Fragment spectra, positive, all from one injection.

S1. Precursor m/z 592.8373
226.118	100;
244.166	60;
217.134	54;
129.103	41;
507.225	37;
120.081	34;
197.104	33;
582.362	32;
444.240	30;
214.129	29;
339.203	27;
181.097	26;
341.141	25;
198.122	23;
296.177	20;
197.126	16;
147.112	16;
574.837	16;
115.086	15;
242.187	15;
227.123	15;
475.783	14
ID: Fragments with one fitting formula: 147.112 C6H15N2O2+, 129.103 C6H13N2O+, 120.081 C8H10N+, 115.086 C5H11N2O+. Elutes at 4.0 min.

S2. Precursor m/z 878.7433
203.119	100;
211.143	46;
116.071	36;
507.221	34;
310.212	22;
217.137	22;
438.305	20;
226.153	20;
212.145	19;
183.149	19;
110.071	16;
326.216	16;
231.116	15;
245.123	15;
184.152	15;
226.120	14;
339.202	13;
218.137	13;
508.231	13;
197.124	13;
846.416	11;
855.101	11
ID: Fragments with one fitting formula: 116.071 C5H10NO2+. Elutes at 4.8 min.

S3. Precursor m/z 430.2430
216.124	100 <C10H18NO4+>;
159.065	27 <C7H11O4+ (*CCOC(=O)CCC(=O)OC)>;
123.117	19 <C9H15+>;
115.040	13 <C5H7O3+ (*C(=O)CCC(=O)OC)>;
430.238	10 <C21H36NO8+ precursor>;
176.095	5;
280.115	4;
364.965	4
ID: [M+H]+ of C21H35NO8, probably COC(=O)CCC(=O)OCCN1C(C)(C)CC(OC(=O)CCC(=O)OC)CC1(C)C. Estimated probability 0.74. Elutes at 3.4 min.
Structure candidates for C21H35NO8 [M+H]+, most likely first: 74% COC(=O)CCC(=O)OCCN1C(C)(C)CC(OC(=O)CCC(=O)OC)CC1(C)C; 26% none of these

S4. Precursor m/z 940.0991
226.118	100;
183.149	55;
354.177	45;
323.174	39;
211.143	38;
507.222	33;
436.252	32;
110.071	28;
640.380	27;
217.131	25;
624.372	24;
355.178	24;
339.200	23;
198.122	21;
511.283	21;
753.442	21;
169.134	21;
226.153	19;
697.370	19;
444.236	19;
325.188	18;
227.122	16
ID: Fragments with one fitting formula: 169.134 C9H17N2O+, 110.071 C5H8N3+. Elutes at 5.1 min.

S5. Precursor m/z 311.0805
156.076	100 <C6H10N3O2+ (*Nc1cc(OC)nc(OC)n1)>;
108.045	41 <C6H6NO+>;
156.011	26 <C6H6NO2S+ (*S(=O)(=O)c1ccc(N)cc1)>;
173.059	17;
311.080	15 <C12H15N4O4S+ precursor>;
218.022	14 <C6H8N3O4S+ (*S(=O)(=O)Nc1cc(OC)nc(OC)n1)>;
245.102	12 <C12H13N4O2+ (loss of H2O2S)>;
154.061	12 <C6H8N3O2+ (*Nc1cc(OC)nc(OC)n1)>;
92.050	7 <C6H6N+ (*c1ccc(N)cc1)>;
157.079	7;
230.079	6;
155.069	6;
141.053	6;
127.049	4 <C5H7N2O2+ (loss of C7H8N2O2S)>
ID: [M+H]+ of C12H14N4O4S, probably Sulfadimethoxine, COc1cc(NS(=O)(=O)c2ccc(N)cc2)nc(OC)n1. Likely class: Benzene and substituted derivatives. Estimated probability 0.78. Elutes at 3.9 min.
Structure candidates for C12H14N4O4S [M+H]+, most likely first: 78% Sulfadimethoxine, COc1cc(NS(=O)(=O)c2ccc(N)cc2)nc(OC)n1; 9% sulphamoprine, COc1cc(OC)nc(NS(=O)(=O)c2ccc(N)cc2)n1; 5% Sulfadoxine, COc1ncnc(NS(=O)(=O)c2ccc(N)cc2)c1OC; 8% none of these

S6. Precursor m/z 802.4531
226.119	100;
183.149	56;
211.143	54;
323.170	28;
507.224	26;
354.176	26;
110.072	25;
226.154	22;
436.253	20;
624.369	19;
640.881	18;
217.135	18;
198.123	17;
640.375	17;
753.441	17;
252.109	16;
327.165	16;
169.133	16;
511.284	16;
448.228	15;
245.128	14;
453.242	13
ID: Unknown. Elutes at 5.1 min.

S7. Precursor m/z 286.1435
201.055	100 <C12H9O3+ (loss of C5H11N)>;
171.046	30;
143.050	29 <C10H7O+ (loss of C7H13NO2)>;
135.045	23;
115.054	21 <C9H7+ (loss of C8H13NO3)>;
202.057	11;
173.057	11;
159.041	7;
286.139	4
ID: Composition C17H20NO3+; not identified further. Likely class: Benzodioxoles. This scan alone may not settle the call. Estimated probability 0.98. Elutes at 5.5 min.

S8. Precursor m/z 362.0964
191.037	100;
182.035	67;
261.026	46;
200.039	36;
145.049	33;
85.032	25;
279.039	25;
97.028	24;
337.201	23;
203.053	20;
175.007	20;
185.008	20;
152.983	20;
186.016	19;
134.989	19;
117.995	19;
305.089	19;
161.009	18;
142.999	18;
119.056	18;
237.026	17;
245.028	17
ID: Not annotated. Elutes at 0.9 min.

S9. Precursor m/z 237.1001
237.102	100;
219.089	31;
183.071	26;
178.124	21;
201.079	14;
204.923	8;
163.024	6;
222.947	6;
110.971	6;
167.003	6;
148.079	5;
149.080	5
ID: Precursor loses H2O to 219.089, 2 H2O to 201.079. Elutes at 5.2 min.

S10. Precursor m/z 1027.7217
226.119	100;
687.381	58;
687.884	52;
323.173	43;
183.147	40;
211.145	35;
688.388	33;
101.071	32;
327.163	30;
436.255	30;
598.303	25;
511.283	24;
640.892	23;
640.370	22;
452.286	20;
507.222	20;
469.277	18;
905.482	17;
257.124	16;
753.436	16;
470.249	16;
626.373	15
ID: Fragments with one fitting formula: 101.071 C4H9N2O+. Elutes at 5.0 min.

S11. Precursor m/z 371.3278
268.262	100 <C17H34NO+ (loss of C4H9NO2)>;
269.264	28;
270.121	11;
196.061	9;
332.858	8;
270.979	8;
97.990	8;
252.117	8;
292.077	8;
318.022	7;
353.184	7;
279.854	7;
247.154	7;
252.966	7;
265.111	7;
347.130	7;
276.934	6;
241.061	6;
341.166	6;
270.092	6;
353.215	6;
222.937	6
ID: Tentative composition C21H43N2O3+. This scan alone may not settle the call. Estimated probability 0.78. Elutes at 5.9 min.

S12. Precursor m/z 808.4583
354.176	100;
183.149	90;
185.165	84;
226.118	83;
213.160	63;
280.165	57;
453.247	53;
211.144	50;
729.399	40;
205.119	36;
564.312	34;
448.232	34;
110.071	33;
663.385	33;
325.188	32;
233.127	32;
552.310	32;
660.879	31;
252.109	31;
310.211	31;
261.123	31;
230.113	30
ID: Fragments with one fitting formula: 110.071 C5H8N3+. Elutes at 4.6 min.

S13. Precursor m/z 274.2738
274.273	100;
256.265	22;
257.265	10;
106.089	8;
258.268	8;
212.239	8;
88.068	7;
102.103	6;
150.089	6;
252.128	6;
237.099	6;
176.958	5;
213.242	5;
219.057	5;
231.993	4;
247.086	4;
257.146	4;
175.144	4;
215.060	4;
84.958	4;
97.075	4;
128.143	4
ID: Tentative composition C16H36NO2+. Elutes at 5.3 min.

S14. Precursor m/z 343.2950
240.231	100 <C15H30NO+ (loss of C4H9NO2)>;
241.234	24;
183.177	11
ID: Composition C19H39N2O3+; not identified further. This scan alone may not settle the call. Estimated probability 0.96. Elutes at 5.2 min.

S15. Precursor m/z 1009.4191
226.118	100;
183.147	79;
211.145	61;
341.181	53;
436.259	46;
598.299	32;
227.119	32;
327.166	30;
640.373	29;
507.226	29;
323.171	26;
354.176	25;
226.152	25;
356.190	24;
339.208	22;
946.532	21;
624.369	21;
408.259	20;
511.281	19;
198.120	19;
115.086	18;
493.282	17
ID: Fragments with one fitting formula: 115.086 C5H11N2O+. Elutes at 5.1 min.

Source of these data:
Sample origin: Homo sapiens
Acquired on: maXis
Run details: extract: methanol-water (4:1); clinical group: healthy; method: positive ESI, C18 RP-UPLC, maXis Impact, 5 uL injection; material: breast milk
Accession: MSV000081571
